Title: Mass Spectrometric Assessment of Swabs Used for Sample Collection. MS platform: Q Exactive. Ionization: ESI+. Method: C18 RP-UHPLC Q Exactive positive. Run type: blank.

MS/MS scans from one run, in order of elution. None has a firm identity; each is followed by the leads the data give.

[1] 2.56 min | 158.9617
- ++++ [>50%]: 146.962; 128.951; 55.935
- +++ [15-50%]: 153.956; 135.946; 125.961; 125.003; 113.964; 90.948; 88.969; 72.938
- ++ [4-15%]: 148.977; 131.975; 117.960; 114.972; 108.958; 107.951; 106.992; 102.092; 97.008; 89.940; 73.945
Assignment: Likely inorganic or metal-containing ion.

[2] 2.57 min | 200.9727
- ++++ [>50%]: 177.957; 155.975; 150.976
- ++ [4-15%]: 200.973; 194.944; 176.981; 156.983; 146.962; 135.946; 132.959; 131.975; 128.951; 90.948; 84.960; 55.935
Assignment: Likely inorganic or metal-containing ion.

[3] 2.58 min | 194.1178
- ++++ [>50%]: 194.118 [precursor]; 135.044 [C8H7O2+]
- +++ [15-50%]: 58.066 [C3H8N+]
- ++ [4-15%]: 138.066
- + [<4%]: 188.925; 109.959
Assignment: Tentatively (4-carboxyphenyl)methyl-trimethylazanium, C[N+](C)(C)Cc1ccc(C(=O)O)cc1 or a related isomer (C11H16NO2, [M]+).
Structure candidates for C11H16NO2 [M]+, most likely first: (4-carboxyphenyl)methyl-trimethylazanium, C[N+](C)(C)Cc1ccc(C(=O)O)cc1 (34%); (3-carboxyphenyl)methyl-trimethylazanium, C[N+](C)(C)Cc1cccc(C(=O)O)c1 (6%); none of these (60%)

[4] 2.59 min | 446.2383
- ++++ [>50%]: 102.092 [C5H12NO+]
- +++ [15-50%]: 446.240 [precursor]
- ++ [4-15%]: 123.117 [C9H15+]
Assignment: Best ion formula, uncertain: C21H36NO9+.
Structure candidates for C21H35NO9 [M+H]+, most likely first: CC1(C)CC(OC(=O)CCC(=O)OCCOC(=O)CCC(=O)O)CC(C)(C)N1CCO (in silico) (21%); none of these (79%)

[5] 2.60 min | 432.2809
- ++++ [>50%]: 133.086 [C6H13O3+ (piece *CCOCCOCCO)]; 89.060 [C4H9O2+ (piece *CCOCCO)]
- ++ [4-15%]: 415.254 [C18H39O10+]; 177.113 [C8H17O4+ (piece *CCOCCOCCOCCO)]; 87.045 [C4H7O2+]
Assignment: [M+NH4]+ of C18H38O10, probably Nonaethylene glycol, OCCOCCOCCOCCOCCOCCOCCOCCOCCO. Likely class: Organooxygen compounds.
Structure candidates for C18H38O10 [M+NH4]+, most likely first: Nonaethylene glycol, OCCOCCOCCOCCOCCOCCOCCOCCOCCO (88%); none of these (12%)

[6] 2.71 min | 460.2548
- ++++ [>50%]: 216.124 [C10H18NO4+]
- +++ [15-50%]: 460.255 [precursor]; 159.066 [C7H11O4+]; 133.086 [C6H13O3+]; 123.117 [C9H15+]; 89.060 [C4H9O2+]
- ++ [4-15%]: 217.126; 145.050 [C6H9O4+]; 102.092 [C5H12NO+]; 101.023 [C4H5O3+]; 81.070 [C6H9+]; 77.896
Assignment: Best ion formula, uncertain: C22H38NO9+. A better scan would help confirm this.

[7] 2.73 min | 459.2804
- ++++ [>50%]: 89.060 [C4H9O2+]
- +++ [15-50%]: 133.086 [C6H13O3+]
- ++ [4-15%]: 246.134; 216.124; 177.113 [C8H17O4+]; 123.117 [C9H15+]
Assignment: [M+H]+ of C20H42O11; best candidate, uncertain: decaethylene glycol, OCCOCCOCCOCCOCCOCCOCCOCCOCCOCCO.
Structure candidates for C20H42O11 [M+H]+, most likely first: decaethylene glycol, OCCOCCOCCOCCOCCOCCOCCOCCOCCOCCO (57%); none of these (43%)

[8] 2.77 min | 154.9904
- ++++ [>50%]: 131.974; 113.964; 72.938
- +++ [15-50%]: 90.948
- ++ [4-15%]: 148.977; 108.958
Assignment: Likely inorganic or metal-containing ion.

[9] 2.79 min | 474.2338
- ++++ [>50%]: 216.123 [C10H18NO4+]
- +++ [15-50%]: 474.235 [precursor]; 260.113 [C11H18NO6+]; 159.065 [C7H11O4+]; 123.117 [C9H15+]
- ++ [4-15%]: 217.127; 203.055 [C8H11O6+]; 176.093 [C7H14NO4+]; 115.039 [C5H7O3+]; 102.092 [C5H12NO+]; 99.044 [C5H7O2+]; 84.081 [C5H10N+]; 81.070 [C6H9+]
Assignment: Best ion formula, uncertain: C22H36NO10+.

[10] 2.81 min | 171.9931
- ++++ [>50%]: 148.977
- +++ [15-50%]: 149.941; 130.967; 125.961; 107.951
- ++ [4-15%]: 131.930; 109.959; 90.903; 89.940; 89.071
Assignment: Likely inorganic or metal-containing ion.

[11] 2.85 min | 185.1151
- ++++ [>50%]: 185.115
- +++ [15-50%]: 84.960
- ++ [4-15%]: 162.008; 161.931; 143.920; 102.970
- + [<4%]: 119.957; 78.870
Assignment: Likely inorganic or metal-containing ion.

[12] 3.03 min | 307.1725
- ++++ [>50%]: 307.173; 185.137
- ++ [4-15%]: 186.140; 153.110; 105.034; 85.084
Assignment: Tentative formulas, best first: C18H27O2S+, score 0.56. Top candidate: [M+H]+ of C18H26O2S. If C18H27O2S+: fragments: 185.137 C11H21S+, 105.034 C7H5O+.

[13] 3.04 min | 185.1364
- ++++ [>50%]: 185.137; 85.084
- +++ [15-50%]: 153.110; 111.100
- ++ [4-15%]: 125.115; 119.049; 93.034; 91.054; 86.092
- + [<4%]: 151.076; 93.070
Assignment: Losses from the precursor: CH4O to 153.110, C2H4O2 to 125.115.

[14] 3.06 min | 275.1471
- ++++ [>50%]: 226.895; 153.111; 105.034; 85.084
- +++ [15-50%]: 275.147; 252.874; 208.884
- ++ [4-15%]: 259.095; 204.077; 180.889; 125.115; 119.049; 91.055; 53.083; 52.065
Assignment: Best ion formula, uncertain: C13H23O6+. A better scan would help confirm this. Some main peaks are unassigned, so the spectrum may be mixed.

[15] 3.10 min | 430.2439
- ++++ [>50%]: 216.124 [C10H18NO4+]
- +++ [15-50%]: 430.244 [precursor]; 159.066 [C7H11O4+ (piece *CCOC(=O)CCC(=O)OC)]; 123.117 [C9H15+]
- ++ [4-15%]: 242.140 [C12H20NO4+]; 217.127; 115.039 [C5H7O3+ (piece *C(=O)CCC(=O)OC)]; 102.092 [C5H12NO+]; 99.044 [C5H7O2+]; 95.086 [C7H11+]; 84.081 [C5H10N+ tetrahydropyridinium (piperidine type)]; 81.070 [C6H9+]
Assignment: [M+H]+ of C21H35NO8, probably COC(=O)CCC(=O)OCCN1C(C)(C)CC(OC(=O)CCC(=O)OC)CC1(C)C. Likely class: Carboxylic acids and derivatives.
Structure candidates for C21H35NO8 [M+H]+, most likely first: COC(=O)CCC(=O)OCCN1C(C)(C)CC(OC(=O)CCC(=O)OC)CC1(C)C (77%); none of these (23%)

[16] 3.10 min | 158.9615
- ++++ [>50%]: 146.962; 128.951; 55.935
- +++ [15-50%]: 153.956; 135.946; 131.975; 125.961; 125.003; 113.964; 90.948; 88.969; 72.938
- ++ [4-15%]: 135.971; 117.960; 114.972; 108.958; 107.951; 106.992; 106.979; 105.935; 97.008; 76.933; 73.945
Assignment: Likely inorganic or metal-containing ion.
